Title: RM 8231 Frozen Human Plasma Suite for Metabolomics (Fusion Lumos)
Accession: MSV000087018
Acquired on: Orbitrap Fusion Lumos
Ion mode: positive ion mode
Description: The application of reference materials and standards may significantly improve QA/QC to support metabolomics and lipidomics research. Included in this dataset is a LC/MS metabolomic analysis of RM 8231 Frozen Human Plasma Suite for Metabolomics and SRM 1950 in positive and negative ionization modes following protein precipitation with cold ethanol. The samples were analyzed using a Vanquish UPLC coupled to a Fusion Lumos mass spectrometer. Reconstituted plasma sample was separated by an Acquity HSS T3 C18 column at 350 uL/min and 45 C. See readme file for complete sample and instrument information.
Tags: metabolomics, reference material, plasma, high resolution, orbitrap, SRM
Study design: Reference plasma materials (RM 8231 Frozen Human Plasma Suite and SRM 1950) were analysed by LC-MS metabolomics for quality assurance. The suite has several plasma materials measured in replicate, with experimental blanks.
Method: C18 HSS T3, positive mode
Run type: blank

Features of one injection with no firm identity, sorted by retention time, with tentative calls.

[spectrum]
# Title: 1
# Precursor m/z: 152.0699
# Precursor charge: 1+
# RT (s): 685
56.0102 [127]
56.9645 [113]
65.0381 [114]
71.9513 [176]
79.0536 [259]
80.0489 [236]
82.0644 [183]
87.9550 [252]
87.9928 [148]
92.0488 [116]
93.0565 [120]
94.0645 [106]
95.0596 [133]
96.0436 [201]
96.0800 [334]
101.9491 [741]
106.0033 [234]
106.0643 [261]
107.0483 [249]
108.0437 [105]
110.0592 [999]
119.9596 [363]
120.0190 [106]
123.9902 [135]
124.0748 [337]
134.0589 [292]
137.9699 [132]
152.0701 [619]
Mass differences fit H2O to 134.0589, CO to 124.0748, C2H2O to 110.0592, CH2O2 to 106.0643. Fragments with one fitting formula: 124.0748 C7H10NO+, 110.0592 C6H8NO+, 108.0437 C6H6NO+, 107.0483 C7H7O+, 106.0643 C7H8N+, 96.0800 C6H10N+, 96.0436 C5H6NO+, 95.0596 C5H7N2+, 94.0645 C6H8N+, 92.0488 C6H6N+, 82.0644 C5H8N+, 80.0489 C5H6N+, 79.0536 C6H7+, 65.0381 C5H5+.

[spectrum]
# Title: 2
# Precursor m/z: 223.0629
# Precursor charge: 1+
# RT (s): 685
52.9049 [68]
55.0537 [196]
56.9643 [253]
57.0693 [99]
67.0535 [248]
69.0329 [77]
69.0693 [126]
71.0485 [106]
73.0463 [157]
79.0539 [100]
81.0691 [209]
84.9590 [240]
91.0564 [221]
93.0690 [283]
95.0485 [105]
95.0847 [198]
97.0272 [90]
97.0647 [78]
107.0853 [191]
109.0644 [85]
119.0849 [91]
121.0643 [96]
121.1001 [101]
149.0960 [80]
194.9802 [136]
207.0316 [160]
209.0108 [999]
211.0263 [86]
Reads as calcium adduct ion (CaC10H15O3+). A better scan would help confirm this.

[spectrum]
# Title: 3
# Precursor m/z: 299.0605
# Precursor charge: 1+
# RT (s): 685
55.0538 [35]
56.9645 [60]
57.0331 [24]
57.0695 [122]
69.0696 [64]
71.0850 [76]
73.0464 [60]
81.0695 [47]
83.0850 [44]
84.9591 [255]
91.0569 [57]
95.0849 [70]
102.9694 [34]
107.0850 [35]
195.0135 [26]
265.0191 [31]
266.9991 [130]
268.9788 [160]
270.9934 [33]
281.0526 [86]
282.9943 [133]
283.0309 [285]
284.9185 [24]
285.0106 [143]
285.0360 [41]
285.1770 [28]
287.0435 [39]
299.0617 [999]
Fragments with one fitting formula: 95.0849 C7H11+, 83.0850 C6H11+, 81.0695 C6H9+, 71.0850 C5H11+, 69.0696 C5H9+, 57.0695 C4H9+, 57.0331 C3H5O+, 55.0538 C4H7+.

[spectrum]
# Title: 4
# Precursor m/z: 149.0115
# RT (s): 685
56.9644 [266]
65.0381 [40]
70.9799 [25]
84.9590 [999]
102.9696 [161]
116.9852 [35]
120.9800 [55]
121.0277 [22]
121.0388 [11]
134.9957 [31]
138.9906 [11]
Reads as calcium adduct ion (CaC3H9O4+).

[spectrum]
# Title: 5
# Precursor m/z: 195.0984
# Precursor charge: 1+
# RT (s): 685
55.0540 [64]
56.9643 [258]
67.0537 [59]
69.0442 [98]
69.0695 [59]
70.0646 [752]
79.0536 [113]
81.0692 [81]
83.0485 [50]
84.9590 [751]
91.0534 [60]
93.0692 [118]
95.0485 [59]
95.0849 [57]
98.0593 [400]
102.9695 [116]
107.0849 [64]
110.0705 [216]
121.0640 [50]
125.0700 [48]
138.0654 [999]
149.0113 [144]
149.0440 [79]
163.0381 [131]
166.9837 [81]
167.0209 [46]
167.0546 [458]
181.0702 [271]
Fragments with one fitting formula: 138.0654 C6H8N3O+, 110.0705 C5H8N3+, 95.0849 C7H11+, 81.0692 C6H9+, 70.0646 C4H8N+, 69.0695 C5H9+, 67.0537 C5H7+, 55.0540 C4H7+. Possible markers: 110.0705 (histidine immonium), 70.0646 (proline immonium).

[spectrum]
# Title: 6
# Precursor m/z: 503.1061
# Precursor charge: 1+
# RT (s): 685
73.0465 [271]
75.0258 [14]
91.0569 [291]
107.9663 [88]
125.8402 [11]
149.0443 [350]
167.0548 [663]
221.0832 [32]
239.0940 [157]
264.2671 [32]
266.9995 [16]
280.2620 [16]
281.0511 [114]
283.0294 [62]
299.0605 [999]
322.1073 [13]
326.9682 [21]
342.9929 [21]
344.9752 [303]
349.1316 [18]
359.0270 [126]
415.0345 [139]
Fragments with one fitting formula: 167.0548 C6H7N4O2+, 149.0443 C6H5N4O+.

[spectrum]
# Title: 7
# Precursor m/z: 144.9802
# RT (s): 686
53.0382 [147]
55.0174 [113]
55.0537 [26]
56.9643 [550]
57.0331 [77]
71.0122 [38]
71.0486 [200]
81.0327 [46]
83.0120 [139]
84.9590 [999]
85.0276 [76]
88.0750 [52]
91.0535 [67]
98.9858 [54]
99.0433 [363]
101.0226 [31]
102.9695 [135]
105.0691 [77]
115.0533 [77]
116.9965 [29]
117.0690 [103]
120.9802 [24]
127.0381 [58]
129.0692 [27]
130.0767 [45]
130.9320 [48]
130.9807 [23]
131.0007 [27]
Mass differences fit C2H2O to 102.9695, C2H4O2 to 84.9590. Fragments with one fitting formula: 83.0120 C4H3O2+.

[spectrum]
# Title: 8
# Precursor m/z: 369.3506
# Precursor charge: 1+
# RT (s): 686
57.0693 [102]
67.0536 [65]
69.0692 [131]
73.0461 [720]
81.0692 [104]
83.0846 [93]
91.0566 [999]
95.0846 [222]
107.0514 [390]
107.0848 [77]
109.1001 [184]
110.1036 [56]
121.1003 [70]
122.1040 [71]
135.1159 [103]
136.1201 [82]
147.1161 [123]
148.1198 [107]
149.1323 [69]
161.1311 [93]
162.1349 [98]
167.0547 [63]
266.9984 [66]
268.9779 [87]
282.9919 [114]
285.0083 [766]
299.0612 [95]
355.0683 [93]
Ion formula C27H45+; adduct and structure open. A better scan would help confirm this. Much of the strong signal is not assigned to this ion.

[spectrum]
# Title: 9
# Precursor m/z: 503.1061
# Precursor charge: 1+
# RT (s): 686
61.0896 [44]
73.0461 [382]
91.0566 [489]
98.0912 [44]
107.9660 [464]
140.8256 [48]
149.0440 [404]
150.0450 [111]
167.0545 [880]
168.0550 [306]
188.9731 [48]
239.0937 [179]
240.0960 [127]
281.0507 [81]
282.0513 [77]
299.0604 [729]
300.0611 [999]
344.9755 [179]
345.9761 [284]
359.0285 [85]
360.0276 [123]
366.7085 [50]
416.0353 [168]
Likely siloxane background ion.

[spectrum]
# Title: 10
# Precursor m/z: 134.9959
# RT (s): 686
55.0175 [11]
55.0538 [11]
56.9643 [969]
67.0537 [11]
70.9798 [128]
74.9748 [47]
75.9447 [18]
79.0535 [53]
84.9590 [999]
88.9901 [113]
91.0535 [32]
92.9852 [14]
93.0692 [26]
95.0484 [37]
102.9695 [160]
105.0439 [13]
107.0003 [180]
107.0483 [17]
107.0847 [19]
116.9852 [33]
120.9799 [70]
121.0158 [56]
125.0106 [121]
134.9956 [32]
Reads as calcium adduct ion (CaC2H7O4+).

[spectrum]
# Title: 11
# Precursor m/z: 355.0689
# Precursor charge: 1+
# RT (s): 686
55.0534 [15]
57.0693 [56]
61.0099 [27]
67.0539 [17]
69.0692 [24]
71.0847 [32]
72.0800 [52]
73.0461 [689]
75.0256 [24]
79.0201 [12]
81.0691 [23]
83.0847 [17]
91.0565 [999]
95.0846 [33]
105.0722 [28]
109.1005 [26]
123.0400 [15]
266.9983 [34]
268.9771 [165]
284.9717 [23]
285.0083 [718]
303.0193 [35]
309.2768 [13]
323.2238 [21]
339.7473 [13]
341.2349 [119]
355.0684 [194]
Likely siloxane background ion.

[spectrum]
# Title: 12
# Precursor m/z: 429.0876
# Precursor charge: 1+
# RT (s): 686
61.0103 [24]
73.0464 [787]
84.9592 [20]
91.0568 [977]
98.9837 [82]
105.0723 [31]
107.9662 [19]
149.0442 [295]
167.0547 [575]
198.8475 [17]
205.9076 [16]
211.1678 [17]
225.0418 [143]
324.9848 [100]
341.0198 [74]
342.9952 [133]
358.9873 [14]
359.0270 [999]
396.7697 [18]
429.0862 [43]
Likely siloxane background ion.

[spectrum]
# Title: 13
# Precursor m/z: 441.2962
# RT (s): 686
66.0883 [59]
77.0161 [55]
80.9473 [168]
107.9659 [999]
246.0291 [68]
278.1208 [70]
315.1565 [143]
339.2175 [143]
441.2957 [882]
Tentative composition C26H42NaO4+. Much of the strong signal is not assigned to this ion.

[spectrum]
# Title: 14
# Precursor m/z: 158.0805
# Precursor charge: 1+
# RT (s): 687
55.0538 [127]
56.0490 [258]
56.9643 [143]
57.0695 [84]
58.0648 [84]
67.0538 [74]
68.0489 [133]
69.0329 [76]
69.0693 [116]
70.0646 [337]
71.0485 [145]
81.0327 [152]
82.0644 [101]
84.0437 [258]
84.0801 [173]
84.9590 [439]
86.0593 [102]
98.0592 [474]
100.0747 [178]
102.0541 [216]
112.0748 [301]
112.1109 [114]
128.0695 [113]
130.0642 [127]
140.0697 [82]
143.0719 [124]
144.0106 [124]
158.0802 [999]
Likely formula C7H11NO3 ([M+H]+, ion C7H12NO3+).
Annotated peaks: 55.0538: C4H7+; 56.0490: C3H6N+; 57.0695: C4H9+; 58.0648: C3H8N+; 67.0538: C5H7+ (loss of C2H5NO3); 68.0489: C4H6N+ (loss of C3H6O3); 69.0329: C4H5O+ (loss of C3H7NO2); 69.0693: C5H9+ (loss of C2H3NO3); 70.0646: C4H8N+ (loss of C3H4O3); 71.0485: C4H7O+ (loss of C3H5NO2); 81.0327: C5H5O+ (loss of C2H7NO2); 82.0644: C5H8N+ (loss of C2H4O3); 84.0437: C4H6NO+ (loss of C3H6O2); 84.0801: C5H10N+ (loss of C2H2O3); 86.0593: C4H8NO+ (loss of C3H4O2); 98.0592: C5H8NO+ (loss of C2H4O2); 100.0747: C5H10NO+ (loss of C2H2O2); 102.0541: C4H8NO2+ (loss of C3H4O); 112.0748: C6H10NO+ (loss of CH2O2); 128.0695: C6H10NO2+ (loss of CH2O); 140.0697: C7H10NO2+ (loss of H2O); 158.0802: C7H12NO3+ (precursor)

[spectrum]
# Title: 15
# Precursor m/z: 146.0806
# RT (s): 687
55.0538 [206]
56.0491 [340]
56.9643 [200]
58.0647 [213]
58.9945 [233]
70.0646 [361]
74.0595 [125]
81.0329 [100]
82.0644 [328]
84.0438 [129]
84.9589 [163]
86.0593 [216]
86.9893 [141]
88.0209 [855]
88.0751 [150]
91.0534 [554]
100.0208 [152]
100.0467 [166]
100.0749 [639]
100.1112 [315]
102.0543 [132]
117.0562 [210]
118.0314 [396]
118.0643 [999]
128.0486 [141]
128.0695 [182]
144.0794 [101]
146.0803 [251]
Tentative composition C6H12NO3+. Much of the strong signal is not assigned to this ion.

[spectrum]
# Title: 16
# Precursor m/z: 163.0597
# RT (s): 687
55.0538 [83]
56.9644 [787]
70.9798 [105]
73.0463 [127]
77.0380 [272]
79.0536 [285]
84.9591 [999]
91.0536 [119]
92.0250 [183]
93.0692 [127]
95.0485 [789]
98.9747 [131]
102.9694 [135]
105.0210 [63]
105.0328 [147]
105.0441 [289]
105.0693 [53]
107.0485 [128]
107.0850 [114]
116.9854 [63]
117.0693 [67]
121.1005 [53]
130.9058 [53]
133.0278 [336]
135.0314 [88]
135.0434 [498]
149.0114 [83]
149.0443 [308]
Tentative composition C6H11O5+. Much of the strong signal is not assigned to this ion.

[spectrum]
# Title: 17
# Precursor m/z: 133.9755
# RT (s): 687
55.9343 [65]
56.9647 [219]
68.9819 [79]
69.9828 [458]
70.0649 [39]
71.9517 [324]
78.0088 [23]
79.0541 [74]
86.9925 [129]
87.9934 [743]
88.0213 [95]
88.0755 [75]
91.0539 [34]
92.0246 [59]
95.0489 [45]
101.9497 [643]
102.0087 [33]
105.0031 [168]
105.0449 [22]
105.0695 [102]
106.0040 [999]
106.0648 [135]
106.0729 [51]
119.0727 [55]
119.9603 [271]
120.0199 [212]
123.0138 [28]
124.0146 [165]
Mass differences fit CH4O to 101.9497.

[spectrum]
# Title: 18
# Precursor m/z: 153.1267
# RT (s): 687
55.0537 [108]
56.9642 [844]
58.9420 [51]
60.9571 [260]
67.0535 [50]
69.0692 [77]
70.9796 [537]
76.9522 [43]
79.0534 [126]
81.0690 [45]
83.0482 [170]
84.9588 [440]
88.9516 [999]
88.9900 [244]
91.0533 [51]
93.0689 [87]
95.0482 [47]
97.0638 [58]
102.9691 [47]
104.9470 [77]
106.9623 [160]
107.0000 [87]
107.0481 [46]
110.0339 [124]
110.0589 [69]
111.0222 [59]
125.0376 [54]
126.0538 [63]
Likely formula C10H16O ([M+H]+, ion C10H17O+). Much of the strong signal is not assigned to this ion.

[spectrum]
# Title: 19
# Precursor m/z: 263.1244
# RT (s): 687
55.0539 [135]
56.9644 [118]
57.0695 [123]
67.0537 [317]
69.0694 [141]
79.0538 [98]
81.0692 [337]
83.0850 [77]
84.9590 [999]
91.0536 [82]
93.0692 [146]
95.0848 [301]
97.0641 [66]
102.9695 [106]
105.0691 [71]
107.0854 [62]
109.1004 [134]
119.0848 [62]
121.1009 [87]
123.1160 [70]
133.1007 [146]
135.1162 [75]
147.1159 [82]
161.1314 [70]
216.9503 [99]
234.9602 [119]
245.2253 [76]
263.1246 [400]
Fragments with one fitting formula: 161.1314 C12H17+, 147.1159 C11H15+, 135.1162 C10H15+, 133.1007 C10H13+, 123.1160 C9H15+, 119.0848 C9H11+, 109.1004 C8H13+, 105.0691 C8H9+, 97.0641 C6H9O+, 95.0848 C7H11+, 93.0692 C7H9+, 91.0536 C7H7+, 83.0850 C6H11+, 81.0692 C6H9+, 79.0538 C6H7+, 69.0694 C5H9+, 67.0537 C5H7+, 57.0695 C4H9+, 55.0539 C4H7+.
